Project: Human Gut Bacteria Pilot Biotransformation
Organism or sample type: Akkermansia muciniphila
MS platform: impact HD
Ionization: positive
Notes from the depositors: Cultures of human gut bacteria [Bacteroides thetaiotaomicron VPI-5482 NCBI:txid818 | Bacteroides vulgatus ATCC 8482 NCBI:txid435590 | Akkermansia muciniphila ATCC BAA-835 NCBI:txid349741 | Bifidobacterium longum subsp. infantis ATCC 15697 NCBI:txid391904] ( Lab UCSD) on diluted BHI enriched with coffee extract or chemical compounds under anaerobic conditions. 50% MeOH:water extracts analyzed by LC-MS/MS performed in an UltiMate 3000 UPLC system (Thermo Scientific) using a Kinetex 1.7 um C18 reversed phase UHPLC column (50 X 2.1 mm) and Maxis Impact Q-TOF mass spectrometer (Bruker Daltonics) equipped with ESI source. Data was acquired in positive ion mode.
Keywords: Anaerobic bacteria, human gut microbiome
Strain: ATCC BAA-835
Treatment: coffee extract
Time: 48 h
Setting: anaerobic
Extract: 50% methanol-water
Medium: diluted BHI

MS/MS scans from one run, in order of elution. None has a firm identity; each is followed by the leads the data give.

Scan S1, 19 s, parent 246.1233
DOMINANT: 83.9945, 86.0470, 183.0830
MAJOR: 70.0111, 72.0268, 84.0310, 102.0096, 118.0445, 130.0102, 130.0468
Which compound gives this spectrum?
Unassigned.

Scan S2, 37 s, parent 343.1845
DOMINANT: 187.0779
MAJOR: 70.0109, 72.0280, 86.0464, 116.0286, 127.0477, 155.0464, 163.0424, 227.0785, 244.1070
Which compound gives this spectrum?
Unknown.

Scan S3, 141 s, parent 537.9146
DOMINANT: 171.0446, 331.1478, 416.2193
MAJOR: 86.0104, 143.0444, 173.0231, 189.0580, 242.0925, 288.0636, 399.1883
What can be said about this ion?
Small ions: 143.0444 C5H7N2O3+.

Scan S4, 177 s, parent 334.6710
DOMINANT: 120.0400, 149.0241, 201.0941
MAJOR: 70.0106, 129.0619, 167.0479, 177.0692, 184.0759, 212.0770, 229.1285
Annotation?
Unknown.
